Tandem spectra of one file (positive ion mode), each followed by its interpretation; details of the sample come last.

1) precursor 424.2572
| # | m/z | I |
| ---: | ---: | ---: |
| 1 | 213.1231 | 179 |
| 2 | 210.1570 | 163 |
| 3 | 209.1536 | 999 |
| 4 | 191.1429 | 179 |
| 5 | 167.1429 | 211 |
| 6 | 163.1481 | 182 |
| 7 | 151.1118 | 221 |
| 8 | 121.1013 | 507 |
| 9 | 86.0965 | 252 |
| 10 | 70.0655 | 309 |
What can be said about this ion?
Low-mass fragments fit 163.1481 C12H19+, 121.1013 C9H13+, 86.0965 C5H12N+, 70.0655 C4H8N+. Often a marker: 86.0965 (leucine or isoleucine immonium), 70.0655 (proline immonium); isomers are possible. No confident formula. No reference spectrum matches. Elutes at 100 s.

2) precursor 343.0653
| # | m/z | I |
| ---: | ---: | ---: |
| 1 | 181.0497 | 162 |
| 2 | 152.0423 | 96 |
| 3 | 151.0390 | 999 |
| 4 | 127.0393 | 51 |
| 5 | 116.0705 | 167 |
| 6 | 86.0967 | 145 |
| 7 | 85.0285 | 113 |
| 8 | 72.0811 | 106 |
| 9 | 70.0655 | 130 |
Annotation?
Low-mass fragments fit 127.0393 C6H7O3+, 116.0705 C5H10NO2+, 86.0967 C5H12N+, 85.0285 C4H5O2+, 72.0811 C4H10N+, 70.0655 C4H8N+. Candidate ion formulas, none certain: C11H17N2NaO7P+ 0.11. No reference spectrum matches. Elutes at 53 s.

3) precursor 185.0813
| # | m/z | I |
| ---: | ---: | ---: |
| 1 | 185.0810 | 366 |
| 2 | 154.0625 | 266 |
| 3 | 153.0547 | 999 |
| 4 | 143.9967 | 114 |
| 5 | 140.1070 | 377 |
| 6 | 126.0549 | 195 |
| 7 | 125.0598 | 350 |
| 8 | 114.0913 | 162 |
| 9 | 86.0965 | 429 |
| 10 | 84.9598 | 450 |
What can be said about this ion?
Mass differences fit CH4O to 153.0547, C2H4O2 to 125.0598. No confident formula. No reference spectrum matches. Elutes at 94 s.

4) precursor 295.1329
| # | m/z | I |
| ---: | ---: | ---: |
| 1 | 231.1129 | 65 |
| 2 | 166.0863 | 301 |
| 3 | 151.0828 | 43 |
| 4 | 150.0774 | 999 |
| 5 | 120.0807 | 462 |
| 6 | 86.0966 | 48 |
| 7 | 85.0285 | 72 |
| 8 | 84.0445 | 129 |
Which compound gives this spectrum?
Low-mass fragments fit 120.0807 C8H10N+, 85.0285 C4H5O2+, 84.0445 C4H6NO+. Often a marker: 120.0807 (phenylalanine immonium); isomers are possible. No confident formula. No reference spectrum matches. Elutes at 96 s.

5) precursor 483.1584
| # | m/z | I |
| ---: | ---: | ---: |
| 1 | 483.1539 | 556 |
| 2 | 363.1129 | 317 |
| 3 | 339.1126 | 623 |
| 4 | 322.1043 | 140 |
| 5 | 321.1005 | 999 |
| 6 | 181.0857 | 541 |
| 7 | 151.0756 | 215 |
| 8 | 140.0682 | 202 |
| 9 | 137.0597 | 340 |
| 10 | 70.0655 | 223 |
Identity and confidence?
Low-mass fragments fit 70.0655 C4H8N+. Often a marker: 70.0655 (proline immonium); isomers are possible. No confident formula. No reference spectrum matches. Elutes at 93 s.

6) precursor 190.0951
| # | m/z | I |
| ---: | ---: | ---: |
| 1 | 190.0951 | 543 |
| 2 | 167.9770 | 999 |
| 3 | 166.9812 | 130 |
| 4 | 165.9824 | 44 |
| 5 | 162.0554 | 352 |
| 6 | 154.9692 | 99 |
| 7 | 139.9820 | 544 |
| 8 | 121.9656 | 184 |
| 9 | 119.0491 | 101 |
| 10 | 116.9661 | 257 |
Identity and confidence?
Ion formula probably C8H13N3NaO+. Another ion of the same compound would help confirm this. Much of the strong signal is not assigned to this ion. Elutes at 85 s.

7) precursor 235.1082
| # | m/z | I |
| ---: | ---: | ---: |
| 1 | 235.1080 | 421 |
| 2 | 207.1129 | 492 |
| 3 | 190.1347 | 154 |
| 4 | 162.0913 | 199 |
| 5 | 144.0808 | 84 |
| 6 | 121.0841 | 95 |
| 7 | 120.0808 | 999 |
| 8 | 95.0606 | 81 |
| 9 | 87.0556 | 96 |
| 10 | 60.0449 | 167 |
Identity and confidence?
[M+H]+ of C12H14N2O3; a weak lead is CYCLO(-PHE-SER), O=C1NC(Cc2ccccc2)C(=O)NC1CO or something close to it. Class: Carboxylic acids and derivatives. (p = 0.59). Elutes at 67 s.
Peaks: 60.0449: C2H6NO+; 87.0556: C3H7N2O+; 95.0606: C5H7N2+; 120.0808: C8H10N+; 144.0808: C10H10N+ (loss of C2H5NO3); 162.0913: C10H12NO+ (loss of C2H3NO2); 207.1129: C11H15N2O2+ (loss of CO); 235.1080: precursor
Candidates, with the chance of each: 0.59 CYCLO(-PHE-SER), O=C1NC(Cc2ccccc2)C(=O)NC1CO as [M+H]+; 0.06 Ser-phe, NC(CO)C(=O)NC(Cc1ccccc1)C(=O)O as [M+H-H2O]+; 0.35 other

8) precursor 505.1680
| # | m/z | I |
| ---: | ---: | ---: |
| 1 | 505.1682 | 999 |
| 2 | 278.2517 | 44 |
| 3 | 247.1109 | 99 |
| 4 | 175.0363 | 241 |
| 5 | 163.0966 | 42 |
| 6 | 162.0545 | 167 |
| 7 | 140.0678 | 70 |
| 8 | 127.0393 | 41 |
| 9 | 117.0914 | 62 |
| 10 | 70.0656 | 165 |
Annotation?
Low-mass fragments fit 127.0393 C6H7O3+, 117.0914 C6H13O2+, 70.0656 C4H8N+. Often a marker: 70.0656 (proline immonium); isomers are possible. No confident formula. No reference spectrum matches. Elutes at 62 s.

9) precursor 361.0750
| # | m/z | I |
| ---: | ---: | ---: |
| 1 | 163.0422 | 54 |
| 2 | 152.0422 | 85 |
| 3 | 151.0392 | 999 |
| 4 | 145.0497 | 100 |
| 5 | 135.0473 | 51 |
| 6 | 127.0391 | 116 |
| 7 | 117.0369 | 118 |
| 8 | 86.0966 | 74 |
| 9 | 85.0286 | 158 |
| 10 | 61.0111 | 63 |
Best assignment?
Ion formula probably C13H14N4NaO7+. Another ion of the same compound would help confirm this. (p = 0.55). Elutes at 49 s.
Peaks: 85.0286: C4H5O2+; 127.0391: C6H7O3+; 145.0497: C6H9O4+; 151.0392: C8H7O3+

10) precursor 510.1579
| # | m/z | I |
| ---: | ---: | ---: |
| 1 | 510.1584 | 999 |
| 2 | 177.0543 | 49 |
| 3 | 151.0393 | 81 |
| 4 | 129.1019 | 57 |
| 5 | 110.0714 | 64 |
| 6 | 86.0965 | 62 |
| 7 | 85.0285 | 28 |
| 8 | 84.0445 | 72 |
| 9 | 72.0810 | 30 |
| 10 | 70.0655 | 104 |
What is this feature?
Low-mass fragments fit 86.0965 C5H12N+, 85.0285 C4H5O2+, 84.0445 C4H6NO+, 72.0810 C4H10N+, 70.0655 C4H8N+. Often a marker: 86.0965 (leucine or isoleucine immonium), 84.0445 (glutamate or glutamine fragment), 70.0655 (proline immonium); isomers are possible. No confident formula. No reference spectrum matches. Elutes at 98 s.

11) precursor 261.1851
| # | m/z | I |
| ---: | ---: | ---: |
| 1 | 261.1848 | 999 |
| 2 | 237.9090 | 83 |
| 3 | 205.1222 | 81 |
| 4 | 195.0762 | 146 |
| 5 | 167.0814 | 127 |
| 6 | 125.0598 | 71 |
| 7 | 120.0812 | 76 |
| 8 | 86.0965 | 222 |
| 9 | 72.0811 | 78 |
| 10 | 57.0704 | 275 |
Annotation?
Mass differences fit C4H8 to 205.1222. Low-mass fragments fit 86.0965 C5H12N+, 72.0811 C4H10N+, 57.0704 C4H9+. Often a marker: 86.0965 (leucine or isoleucine immonium); isomers are possible. No confident formula. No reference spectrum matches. Elutes at 52 s.

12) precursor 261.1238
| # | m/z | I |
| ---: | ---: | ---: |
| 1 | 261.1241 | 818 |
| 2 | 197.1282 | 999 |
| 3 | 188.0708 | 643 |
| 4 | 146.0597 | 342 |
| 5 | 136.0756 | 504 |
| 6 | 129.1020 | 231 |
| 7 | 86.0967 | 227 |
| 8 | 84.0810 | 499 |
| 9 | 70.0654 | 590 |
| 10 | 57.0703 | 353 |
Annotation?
Ion formula probably C14H17N2O3+. (p = 0.80). Elutes at 80 s.
Peaks: 57.0703: C4H9+; 70.0654: C4H8N+; 84.0810: C5H10N+; 86.0967: C5H12N+; 129.1020: C6H13N2O+; 136.0756: C8H10NO+; 146.0597: C9H8NO+; 188.0708: C11H10NO2+ (loss of C3H7NO); 261.1241: precursor

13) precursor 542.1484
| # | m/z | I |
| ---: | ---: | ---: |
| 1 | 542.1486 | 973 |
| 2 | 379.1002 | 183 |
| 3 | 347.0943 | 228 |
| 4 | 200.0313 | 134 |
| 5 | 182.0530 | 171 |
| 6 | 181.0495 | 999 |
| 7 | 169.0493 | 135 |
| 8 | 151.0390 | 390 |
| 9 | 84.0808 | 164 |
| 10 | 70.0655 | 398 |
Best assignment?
Ion formula probably C21H29NNaO14+. Another ion of the same compound would help confirm this. (p = 0.71). Elutes at 106 s.
Peaks: 70.0655: C4H8N+; 84.0808: C5H10N+; 151.0390: C8H7O3+; 169.0493: C8H9O4+; 181.0495: C9H9O4+; 200.0313: C9H7NNaO3+; 347.0943: C12H20NaO10+; 542.1486: precursor

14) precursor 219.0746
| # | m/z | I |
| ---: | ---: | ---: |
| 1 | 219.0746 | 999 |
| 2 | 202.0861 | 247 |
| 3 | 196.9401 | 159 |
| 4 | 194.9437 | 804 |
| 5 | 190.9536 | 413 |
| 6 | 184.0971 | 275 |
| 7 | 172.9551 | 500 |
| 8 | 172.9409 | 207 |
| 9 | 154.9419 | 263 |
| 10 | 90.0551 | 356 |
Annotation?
Low-mass fragments fit 90.0551 C3H8NO2+. No confident formula. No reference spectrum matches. Elutes at 48 s.

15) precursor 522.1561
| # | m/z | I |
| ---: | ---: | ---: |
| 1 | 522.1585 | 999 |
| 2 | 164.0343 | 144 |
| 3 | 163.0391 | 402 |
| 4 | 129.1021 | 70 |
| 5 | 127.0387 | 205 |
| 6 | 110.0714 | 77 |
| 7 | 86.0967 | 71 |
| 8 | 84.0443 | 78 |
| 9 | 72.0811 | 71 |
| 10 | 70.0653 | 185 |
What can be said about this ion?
Ion formula probably C22H29NNaO12+. Another ion of the same compound would help confirm this. (p = 0.64). Elutes at 96 s.
Peaks: 70.0653: C4H8N+; 72.0811: C4H10N+; 84.0443: C4H6NO+; 86.0967: C5H12N+; 127.0387: C6H7O3+; 163.0391: C9H7O3+; 164.0343: C8H6NO3+; 522.1585: precursor

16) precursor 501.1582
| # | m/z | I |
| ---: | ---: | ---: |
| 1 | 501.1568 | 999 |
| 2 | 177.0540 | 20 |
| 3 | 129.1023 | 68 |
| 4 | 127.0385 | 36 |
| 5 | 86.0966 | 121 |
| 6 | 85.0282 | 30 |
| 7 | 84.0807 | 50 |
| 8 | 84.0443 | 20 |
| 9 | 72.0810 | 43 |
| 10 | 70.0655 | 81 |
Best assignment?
Mass differences fit C12H20O10 to 177.0540. Low-mass fragments fit 86.0966 C5H12N+, 85.0282 C4H5O2+, 84.0807 C5H10N+, 84.0443 C4H6NO+, 72.0810 C4H10N+, 70.0655 C4H8N+. Often a marker: 86.0966 (leucine or isoleucine immonium), 84.0807 (lysine or pipecolate immonium), 84.0443 (glutamate or glutamine fragment); isomers are possible. No confident formula. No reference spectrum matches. Elutes at 108 s.

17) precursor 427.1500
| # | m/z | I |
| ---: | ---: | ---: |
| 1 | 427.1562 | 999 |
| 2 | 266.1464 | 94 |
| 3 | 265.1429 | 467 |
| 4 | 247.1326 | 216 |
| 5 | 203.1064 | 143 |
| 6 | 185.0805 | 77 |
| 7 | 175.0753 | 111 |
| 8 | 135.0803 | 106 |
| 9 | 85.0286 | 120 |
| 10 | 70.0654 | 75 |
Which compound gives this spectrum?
Low-mass fragments fit 85.0286 C4H5O2+, 70.0654 C4H8N+. Often a marker: 70.0654 (proline immonium); isomers are possible. Candidate ion formulas, none certain: C22H23N2O7+ 0.35. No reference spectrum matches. Elutes at 90 s.

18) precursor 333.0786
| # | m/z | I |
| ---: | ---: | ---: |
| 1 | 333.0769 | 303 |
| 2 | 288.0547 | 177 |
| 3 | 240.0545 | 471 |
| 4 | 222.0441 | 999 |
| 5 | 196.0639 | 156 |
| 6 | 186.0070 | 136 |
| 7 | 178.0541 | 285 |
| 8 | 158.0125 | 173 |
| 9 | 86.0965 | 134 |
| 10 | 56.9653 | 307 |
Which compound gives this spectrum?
Probably not a sample metabolite as such: calcium adduct ion, CaC11H21N2O5S+. (p = 0.63). Elutes at 87 s.

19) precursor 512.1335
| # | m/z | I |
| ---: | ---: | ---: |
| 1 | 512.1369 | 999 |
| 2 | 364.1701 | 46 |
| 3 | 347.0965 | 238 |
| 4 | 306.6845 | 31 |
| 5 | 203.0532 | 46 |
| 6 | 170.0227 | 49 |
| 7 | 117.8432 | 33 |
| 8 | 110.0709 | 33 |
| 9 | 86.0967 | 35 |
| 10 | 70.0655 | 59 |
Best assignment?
Low-mass fragments fit 110.0709 C5H8N3+, 86.0967 C5H12N+, 70.0655 C4H8N+. Often a marker: 70.0655 (proline immonium); isomers are possible. No confident formula. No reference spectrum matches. Elutes at 87 s.

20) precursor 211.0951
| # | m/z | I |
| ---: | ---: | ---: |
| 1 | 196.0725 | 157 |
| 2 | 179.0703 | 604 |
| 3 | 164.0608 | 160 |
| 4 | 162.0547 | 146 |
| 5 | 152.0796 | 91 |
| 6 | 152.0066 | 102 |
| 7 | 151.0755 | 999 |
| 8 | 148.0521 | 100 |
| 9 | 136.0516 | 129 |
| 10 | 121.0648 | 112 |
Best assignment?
Ion formula probably C11H15O4+. (p = 0.89). Elutes at 95 s.
Peaks: 121.0648: C8H9O+ (loss of C3H6O3); 136.0516: C8H8O2+•; 148.0521: C9H8O2+•; 151.0755: C9H11O2+ (loss of C2H4O2); 179.0703: C10H11O3+ (loss of CH4O); 196.0725: C10H12O4+•

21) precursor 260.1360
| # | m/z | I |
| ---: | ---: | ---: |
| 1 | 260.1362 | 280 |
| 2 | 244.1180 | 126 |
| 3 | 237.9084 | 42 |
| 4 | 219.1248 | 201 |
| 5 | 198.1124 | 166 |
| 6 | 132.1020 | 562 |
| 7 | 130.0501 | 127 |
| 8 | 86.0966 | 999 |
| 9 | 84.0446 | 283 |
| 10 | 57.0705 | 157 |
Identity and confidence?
C12H19N3NaO2+; most likely C12H19N3O2 as [M+Na]+. No structure assigned. Another ion of the same compound would help confirm this. (p = 0.71). Elutes at 71 s.
Peaks: 57.0705: C4H9+; 84.0446: C4H6NO+; 86.0966: C5H12N+; 130.0501: C6H7N2Na+•; 132.1020: C6H14NO2+; 198.1124: C11H15N2Na+•; 244.1180: C12H17N2NaO2+•; 260.1362: precursor

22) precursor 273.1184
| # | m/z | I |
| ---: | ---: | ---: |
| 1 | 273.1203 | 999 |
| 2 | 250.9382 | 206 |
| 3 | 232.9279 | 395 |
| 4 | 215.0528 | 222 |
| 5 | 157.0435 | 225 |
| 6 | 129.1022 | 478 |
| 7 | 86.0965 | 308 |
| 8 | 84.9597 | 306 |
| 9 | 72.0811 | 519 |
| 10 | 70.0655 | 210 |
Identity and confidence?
Low-mass fragments fit 86.0965 C5H12N+, 72.0811 C4H10N+, 70.0655 C4H8N+. Often a marker: 86.0965 (leucine or isoleucine immonium), 70.0655 (proline immonium); isomers are possible. No confident formula. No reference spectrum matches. Elutes at 54 s.

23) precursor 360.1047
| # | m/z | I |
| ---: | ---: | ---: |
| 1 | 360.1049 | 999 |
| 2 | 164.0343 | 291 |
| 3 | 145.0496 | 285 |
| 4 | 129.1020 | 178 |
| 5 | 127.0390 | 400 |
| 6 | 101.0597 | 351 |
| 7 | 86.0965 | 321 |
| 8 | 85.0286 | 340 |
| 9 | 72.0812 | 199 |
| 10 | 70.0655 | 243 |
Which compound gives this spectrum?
Low-mass fragments fit 86.0965 C5H12N+, 85.0286 C4H5O2+, 72.0812 C4H10N+, 70.0655 C4H8N+. Often a marker: 86.0965 (leucine or isoleucine immonium), 70.0655 (proline immonium); isomers are possible. Candidate ion formulas, none certain: C16H19NNaO7+ 0.16; C13H18N3O9+ 0.13; C14H22N3O4S2+ 0.12. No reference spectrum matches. Elutes at 98 s.

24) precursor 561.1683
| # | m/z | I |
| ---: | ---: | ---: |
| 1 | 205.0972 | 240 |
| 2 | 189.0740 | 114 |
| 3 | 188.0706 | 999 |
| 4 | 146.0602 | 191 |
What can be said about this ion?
Candidate ion formulas, none certain: C30H29N2O7S+ 0.09. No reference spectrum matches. Elutes at 58 s.

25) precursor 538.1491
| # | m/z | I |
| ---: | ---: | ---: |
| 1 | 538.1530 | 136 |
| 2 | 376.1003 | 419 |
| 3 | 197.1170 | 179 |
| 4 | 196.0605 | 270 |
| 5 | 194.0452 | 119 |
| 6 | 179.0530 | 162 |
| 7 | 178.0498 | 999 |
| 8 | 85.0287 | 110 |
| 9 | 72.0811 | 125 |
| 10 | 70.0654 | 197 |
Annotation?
Low-mass fragments fit 85.0287 C4H5O2+, 72.0811 C4H10N+, 70.0654 C4H8N+. Often a marker: 70.0654 (proline immonium); isomers are possible. Candidate ion formulas, none certain: C23H28N3O10S+ 0.11. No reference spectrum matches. Elutes at 107 s.

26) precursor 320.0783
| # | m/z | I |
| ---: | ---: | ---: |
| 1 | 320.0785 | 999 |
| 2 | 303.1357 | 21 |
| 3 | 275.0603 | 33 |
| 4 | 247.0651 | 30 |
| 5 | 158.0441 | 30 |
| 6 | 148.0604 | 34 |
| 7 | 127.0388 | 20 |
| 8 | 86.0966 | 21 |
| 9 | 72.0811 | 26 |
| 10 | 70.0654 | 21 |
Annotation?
[M+Na]+ of C11H15N5O3S; best candidate, uncertain: 5'-methylthioadenosine, CSCC1OC(n2cnc3c(N)ncnc32)C(O)C1O. Another ion of the same compound would help confirm this. (p = 0.70). Elutes at 61 s.
Peaks: 70.0654: C4H8N+; 72.0811: C4H10N+; 86.0966: C5H12N+; 127.0388: C6H7O3+; 158.0441: C5H5N5Na+; 247.0651: C11H11N4OS+ (loss of H4NNaO2); 320.0785: precursor

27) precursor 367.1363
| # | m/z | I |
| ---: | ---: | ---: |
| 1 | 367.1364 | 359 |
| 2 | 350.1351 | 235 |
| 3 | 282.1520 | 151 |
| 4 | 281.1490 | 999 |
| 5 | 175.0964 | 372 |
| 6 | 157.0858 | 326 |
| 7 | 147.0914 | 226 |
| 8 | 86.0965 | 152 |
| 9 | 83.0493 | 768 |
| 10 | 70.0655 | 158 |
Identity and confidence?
Low-mass fragments fit 147.0914 C9H11N2+, 86.0965 C5H12N+, 70.0655 C4H8N+. Often a marker: 86.0965 (leucine or isoleucine immonium), 70.0655 (proline immonium); isomers are possible. Candidate ion formulas, none certain: C14H19N6O6+ 0.18. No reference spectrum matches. Elutes at 107 s.

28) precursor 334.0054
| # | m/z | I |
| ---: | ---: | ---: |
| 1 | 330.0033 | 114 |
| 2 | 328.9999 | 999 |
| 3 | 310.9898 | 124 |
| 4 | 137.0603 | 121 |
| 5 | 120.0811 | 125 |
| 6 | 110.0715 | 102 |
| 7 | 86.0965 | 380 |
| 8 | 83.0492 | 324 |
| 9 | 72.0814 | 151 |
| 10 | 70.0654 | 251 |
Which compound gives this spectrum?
Low-mass fragments fit 120.0811 C8H10N+, 86.0965 C5H12N+, 72.0814 C4H10N+, 70.0654 C4H8N+. Often a marker: 86.0965 (leucine or isoleucine immonium), 70.0654 (proline immonium); isomers are possible. No confident formula. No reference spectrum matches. Elutes at 106 s.

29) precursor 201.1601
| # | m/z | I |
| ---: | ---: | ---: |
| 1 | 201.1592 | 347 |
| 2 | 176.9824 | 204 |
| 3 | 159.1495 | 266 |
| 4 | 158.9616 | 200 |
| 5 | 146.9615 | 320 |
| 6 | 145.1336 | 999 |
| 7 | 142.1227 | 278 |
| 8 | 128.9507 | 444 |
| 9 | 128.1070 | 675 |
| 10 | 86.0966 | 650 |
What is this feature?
[M+H]+ of C10H20N2O2; a weak lead is CCC(=O)NCCCCCNC(C)=O or something close to it. This structure is predicted, not taken from a compound database. (p = 0.51). Elutes at 80 s.
Peaks: 86.0966: C5H12N+; 128.1070: C7H14NO+ (loss of C3H7NO); 142.1227: C8H16NO+ (loss of C2H5NO); 145.1336: C7H17N2O+ (loss of C3H4O); 159.1495: C8H19N2O+ (loss of C2H2O); 201.1592: precursor
Candidates for C10H20N2O2 [M+H]+, with the chance of each: 0.51 CCC(=O)NCCCCCNC(C)=O (in silico); 0.49 other

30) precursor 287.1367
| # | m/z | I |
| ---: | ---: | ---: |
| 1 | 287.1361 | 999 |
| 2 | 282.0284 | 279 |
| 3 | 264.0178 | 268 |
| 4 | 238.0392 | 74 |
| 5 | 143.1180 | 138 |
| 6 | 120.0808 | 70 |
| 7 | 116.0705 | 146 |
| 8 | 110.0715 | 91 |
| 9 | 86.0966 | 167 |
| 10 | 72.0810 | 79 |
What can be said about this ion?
The ion is C14H20N2NaO3+. Another ion of the same compound would help confirm this. Elutes at 95 s.

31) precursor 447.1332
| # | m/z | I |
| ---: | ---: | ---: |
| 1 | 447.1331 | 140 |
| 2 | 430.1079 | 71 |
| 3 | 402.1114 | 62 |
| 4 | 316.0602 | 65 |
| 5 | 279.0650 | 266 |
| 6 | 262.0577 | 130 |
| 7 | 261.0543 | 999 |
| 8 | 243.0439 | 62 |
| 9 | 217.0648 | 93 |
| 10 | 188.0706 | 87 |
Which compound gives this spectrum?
Candidate ion formulas, none certain: C20H23N4O6S+ 0.80. Top candidate: [M+H]+ of C20H22N4O6S. Assuming C20H23N4O6S+: main product ions: 430.1079 C20H20N3O6S+, 402.1114 C19H20N3O5S+, 188.0706 C11H10NO2+. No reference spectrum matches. Elutes at 56 s.

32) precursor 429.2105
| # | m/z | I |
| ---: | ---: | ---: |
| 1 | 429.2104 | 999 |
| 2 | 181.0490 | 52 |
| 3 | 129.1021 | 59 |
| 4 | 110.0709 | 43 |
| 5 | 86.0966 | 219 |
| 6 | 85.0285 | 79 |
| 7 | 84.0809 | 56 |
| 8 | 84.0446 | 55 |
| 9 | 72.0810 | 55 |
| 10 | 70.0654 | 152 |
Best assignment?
[M+Na]+ of C20H30N4O5; a weak lead is Leu-Phe-Gln, CC(C)CC(N)C(=O)NC(Cc1ccccc1)C(=O)NC(CCC(N)=O)C(=O)O or something close to it. Another ion of the same compound would help confirm this. (p = 0.52). Elutes at 101 s.
Peaks: 70.0654: C4H8N+; 72.0810: C4H10N+; 84.0446: C4H6NO+; 84.0809: C5H10N+; 85.0285: C4H5O2+; 86.0966: C5H12N+; 110.0709: C5H8N3+; 129.1021: C6H13N2O+; 429.2104: precursor

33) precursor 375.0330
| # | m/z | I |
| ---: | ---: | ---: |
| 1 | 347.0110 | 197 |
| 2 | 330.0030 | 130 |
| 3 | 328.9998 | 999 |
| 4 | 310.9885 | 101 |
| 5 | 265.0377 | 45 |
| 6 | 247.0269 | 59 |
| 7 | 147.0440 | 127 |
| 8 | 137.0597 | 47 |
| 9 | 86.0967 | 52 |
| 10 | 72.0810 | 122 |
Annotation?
Low-mass fragments fit 86.0967 C5H12N+, 72.0810 C4H10N+. No confident formula. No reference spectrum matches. Elutes at 104 s.

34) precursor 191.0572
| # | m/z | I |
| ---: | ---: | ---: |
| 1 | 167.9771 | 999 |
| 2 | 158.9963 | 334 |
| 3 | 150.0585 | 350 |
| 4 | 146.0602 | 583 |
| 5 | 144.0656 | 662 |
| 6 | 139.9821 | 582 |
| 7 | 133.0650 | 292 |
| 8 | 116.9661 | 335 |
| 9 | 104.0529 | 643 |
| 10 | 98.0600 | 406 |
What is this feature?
No confident formula. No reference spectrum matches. Elutes at 63 s.

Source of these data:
Sample origin: Mus musculus
Instrument: Q Exactive
Preparation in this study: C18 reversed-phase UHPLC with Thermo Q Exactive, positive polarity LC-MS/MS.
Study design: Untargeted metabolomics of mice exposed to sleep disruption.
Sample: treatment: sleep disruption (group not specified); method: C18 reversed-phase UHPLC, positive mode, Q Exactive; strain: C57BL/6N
Dataset: ONR MouseStudy
Repository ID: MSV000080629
